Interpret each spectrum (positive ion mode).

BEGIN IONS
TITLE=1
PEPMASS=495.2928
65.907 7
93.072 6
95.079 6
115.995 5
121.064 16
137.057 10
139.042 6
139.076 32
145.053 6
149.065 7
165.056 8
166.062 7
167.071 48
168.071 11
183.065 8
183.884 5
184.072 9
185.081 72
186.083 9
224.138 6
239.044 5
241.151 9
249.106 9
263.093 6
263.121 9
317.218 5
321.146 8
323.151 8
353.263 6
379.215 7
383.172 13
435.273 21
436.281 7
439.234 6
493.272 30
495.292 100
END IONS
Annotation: Neutral losses: C2H4O2 to 435.273. Low-mass fragments fit 167.071 C9H11O3+. It comes off at 8.5 min.

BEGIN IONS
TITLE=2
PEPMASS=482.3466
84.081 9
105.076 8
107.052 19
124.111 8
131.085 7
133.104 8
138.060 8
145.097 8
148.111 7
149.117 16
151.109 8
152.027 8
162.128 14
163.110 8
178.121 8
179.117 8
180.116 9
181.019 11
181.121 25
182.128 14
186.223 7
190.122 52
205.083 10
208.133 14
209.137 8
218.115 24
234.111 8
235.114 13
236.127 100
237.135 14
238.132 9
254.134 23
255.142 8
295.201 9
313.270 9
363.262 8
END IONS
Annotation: Low-mass fragments fit 162.128 C11H16N+, 149.117 C7H17O3+, 145.097 C6H13N2O2+, 84.081 C5H10N+. It comes off at 8.8 min.

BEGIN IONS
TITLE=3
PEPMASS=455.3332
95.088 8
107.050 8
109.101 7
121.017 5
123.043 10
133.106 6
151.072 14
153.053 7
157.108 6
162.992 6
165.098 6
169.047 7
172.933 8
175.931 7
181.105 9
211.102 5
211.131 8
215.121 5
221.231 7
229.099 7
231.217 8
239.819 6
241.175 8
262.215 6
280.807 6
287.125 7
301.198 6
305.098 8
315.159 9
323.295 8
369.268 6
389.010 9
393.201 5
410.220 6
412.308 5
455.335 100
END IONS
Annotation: Ion formula probably C24H48NaO6+. It comes off at 9.0 min.

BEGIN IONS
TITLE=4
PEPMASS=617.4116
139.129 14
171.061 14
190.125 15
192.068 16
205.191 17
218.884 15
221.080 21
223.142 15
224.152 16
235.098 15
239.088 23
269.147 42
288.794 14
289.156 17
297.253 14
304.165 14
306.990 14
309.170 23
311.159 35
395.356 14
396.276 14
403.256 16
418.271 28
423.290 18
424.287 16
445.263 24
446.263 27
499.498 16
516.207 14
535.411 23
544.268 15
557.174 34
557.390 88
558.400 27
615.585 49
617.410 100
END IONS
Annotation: Neutral losses: C2H4O2 to 557.390. It comes off at 9.3 min.

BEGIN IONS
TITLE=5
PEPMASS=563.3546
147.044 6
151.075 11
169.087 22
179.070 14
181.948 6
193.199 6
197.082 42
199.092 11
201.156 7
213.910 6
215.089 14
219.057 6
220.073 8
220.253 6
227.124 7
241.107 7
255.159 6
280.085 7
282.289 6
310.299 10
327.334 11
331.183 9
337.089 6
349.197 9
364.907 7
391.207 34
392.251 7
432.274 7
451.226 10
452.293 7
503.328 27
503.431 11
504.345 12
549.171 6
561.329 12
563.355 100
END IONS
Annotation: Ion formula probably C30H52NaO8+. It comes off at 9.6 min.

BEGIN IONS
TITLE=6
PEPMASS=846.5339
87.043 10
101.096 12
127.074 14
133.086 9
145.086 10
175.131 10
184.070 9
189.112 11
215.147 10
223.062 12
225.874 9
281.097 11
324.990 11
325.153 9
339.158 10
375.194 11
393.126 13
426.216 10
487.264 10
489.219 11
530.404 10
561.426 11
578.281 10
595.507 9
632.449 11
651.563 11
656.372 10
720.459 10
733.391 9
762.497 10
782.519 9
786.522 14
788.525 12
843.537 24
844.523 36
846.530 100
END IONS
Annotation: Neutral losses: CH2O2 + H2O to 782.519. Low-mass fragments fit 87.043 C4H7O2+. It comes off at 9.7 min.

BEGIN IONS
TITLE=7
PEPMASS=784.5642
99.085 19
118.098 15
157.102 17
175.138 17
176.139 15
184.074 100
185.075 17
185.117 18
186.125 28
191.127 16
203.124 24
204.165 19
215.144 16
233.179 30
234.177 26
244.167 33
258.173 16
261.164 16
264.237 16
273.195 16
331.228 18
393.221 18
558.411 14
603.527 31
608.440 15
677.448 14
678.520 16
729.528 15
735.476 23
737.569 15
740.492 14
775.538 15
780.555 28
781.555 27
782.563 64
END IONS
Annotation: Low-mass fragments fit 157.102 C12H13+, 118.098 C4H12N3O+. It comes off at 10.1 min.

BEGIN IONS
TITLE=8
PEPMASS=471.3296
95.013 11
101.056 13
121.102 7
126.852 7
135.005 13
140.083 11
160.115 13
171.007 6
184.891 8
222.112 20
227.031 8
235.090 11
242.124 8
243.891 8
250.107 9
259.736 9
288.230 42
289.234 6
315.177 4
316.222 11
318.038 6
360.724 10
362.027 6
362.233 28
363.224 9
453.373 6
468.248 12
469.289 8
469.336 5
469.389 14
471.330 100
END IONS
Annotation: Low-mass fragments fit 121.102 C9H13+, 95.013 C5H3O2+. It comes off at 10.4 min.

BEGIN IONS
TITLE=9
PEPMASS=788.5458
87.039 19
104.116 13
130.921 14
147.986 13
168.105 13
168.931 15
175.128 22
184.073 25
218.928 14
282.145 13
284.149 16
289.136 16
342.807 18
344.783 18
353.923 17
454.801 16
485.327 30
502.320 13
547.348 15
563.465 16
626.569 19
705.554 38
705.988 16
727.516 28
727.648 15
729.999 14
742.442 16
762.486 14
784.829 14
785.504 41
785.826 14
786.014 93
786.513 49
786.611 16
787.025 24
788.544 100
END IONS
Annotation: Ion formula probably C42H79NO10P+. A better scan would help confirm this. It comes off at 10.7 min.

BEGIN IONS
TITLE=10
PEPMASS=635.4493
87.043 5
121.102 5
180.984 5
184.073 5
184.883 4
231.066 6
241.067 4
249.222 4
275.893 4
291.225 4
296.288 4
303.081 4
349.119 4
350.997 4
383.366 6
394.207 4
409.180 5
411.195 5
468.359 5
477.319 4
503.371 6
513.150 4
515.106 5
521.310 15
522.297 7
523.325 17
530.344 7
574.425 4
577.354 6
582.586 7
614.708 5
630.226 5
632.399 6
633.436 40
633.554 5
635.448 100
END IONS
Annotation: Low-mass fragments fit 121.102 C9H13+, 87.043 C4H7O2+. Ranked ion formulas (unconfirmed): C37H63O8+, score 0.26; C35H64NaO8+, score 0.09. It comes off at 11.0 min.

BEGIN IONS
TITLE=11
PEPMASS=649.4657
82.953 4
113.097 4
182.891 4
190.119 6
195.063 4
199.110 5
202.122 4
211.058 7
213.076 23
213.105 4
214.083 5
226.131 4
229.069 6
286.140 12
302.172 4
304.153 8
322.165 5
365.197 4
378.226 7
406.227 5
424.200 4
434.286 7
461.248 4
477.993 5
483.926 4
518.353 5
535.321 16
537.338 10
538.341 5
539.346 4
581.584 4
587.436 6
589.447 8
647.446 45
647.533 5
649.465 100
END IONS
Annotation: Neutral losses: C2H4O2 to 589.447. Low-mass fragments fit 113.097 C7H13O+. It comes off at 11.2 min.

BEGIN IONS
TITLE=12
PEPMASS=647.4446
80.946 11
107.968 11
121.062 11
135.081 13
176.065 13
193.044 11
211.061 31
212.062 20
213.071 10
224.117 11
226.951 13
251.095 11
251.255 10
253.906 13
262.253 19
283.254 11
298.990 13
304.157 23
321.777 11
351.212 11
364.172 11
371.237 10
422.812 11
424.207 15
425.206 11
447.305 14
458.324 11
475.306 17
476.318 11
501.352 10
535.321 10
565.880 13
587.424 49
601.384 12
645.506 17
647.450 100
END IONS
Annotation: Neutral losses: C2H4O2 to 587.424. Low-mass fragments fit 135.081 C9H11O+. It comes off at 11.5 min.

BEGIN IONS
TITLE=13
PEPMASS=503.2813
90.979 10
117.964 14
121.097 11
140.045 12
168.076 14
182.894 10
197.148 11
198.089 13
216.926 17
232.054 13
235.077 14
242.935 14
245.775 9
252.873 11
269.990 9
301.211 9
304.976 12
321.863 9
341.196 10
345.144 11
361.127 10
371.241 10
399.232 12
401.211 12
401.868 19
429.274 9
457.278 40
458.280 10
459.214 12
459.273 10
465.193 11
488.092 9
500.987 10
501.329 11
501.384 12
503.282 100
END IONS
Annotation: Neutral losses: CH2O2 to 457.278, C5H8O4 to 371.241. Low-mass fragments fit 168.076 C7H10N3O2+, 140.045 C5H6N3O2+. It comes off at 11.5 min.

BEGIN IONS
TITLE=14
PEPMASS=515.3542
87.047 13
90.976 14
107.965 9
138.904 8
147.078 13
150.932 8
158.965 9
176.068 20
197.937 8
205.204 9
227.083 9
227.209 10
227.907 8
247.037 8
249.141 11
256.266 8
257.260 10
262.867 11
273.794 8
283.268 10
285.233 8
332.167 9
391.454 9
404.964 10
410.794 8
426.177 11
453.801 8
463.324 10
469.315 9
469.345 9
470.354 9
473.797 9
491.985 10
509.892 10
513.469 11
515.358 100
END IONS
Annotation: Ion formula probably C26H52NaO8+. It comes off at 11.8 min.

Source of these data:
Species: Mus musculus
MS platform: maXis
Preparation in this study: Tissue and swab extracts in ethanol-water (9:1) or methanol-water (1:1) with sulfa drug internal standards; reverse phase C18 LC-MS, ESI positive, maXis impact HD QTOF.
Sex: female
Method: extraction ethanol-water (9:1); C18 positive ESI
Genotype: specific pathogen free
Extract: ethanol-water (9:1)
Health: healthy
Title: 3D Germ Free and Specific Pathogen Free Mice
